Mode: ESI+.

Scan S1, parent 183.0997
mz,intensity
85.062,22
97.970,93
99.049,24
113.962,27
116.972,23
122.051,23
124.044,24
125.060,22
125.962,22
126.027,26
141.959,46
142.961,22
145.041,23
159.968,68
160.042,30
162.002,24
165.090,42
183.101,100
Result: Best ion formula, uncertain: C10H15O3+. The call may need more than this one scan. Some main peaks are unassigned, so the spectrum may be mixed. RT = 0.8 min

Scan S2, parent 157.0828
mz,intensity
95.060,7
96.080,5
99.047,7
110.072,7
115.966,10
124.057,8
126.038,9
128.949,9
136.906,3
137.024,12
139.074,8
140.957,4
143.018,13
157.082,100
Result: Low-mass fragments fit 95.060 C5H7N2+. RT = 0.8 min

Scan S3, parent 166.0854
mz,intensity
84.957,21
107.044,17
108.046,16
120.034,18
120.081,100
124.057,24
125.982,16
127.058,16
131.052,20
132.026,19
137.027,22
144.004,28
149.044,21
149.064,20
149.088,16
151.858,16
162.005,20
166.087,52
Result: Losses from the precursor: CH2O2 to 120.081. Low-mass fragments fit 120.081 C8H10N+. Commonly read as 120.081 (phenylalanine immonium), though other structures fit. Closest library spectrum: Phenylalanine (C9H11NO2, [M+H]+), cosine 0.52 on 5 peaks; too weak to name it. RT = 0.8 min

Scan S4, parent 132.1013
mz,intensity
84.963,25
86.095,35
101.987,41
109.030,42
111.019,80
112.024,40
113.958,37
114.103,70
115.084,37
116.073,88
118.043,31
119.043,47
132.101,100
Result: Ion C6H14NO2+, likely [M+H]+ of C6H13NO2; structure open. Some main peaks are unassigned, so the spectrum may be mixed. RT = 0.8 min

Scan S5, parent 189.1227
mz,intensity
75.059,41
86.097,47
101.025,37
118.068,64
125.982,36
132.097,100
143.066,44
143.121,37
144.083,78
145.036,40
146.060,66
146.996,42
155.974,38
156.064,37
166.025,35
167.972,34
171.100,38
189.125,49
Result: Best ion formula, uncertain: C8H17N2O3+. Some main peaks are unassigned, so the spectrum may be mixed. RT = 0.8 min

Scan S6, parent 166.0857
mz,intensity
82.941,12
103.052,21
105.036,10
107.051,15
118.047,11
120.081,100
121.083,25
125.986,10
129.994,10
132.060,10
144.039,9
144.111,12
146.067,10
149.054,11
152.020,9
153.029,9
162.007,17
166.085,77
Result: Ion C9H12NO2+, likely [M+H]+ of C9H11NO2; structure open. RT = 0.8 min

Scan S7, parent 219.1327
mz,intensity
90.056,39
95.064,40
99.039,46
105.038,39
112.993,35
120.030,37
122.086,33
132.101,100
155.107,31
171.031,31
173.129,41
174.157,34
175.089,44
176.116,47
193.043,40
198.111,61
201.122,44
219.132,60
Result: Ion C9H19N2O4+, likely [M+H]+ of C9H18N2O4; structure open. Some main peaks are unassigned, so the spectrum may be mixed. RT = 0.8 min

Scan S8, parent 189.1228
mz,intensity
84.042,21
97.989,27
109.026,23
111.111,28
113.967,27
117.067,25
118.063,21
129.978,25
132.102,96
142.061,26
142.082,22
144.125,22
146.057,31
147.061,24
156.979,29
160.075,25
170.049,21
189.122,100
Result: Ion C8H17N2O3+, likely [M+H]+ of C8H16N2O3; structure open. RT = 0.8 min

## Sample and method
Species: Homo sapiens
Acquired on: maXis
Extract: ethanol-water (1:1)
Clinical group: healthy
Material: skin swab, middle finger
Method: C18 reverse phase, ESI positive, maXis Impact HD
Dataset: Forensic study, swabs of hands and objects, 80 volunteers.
Tags: Forensic, Objects, Human habitat, Hands, Skin, Swab
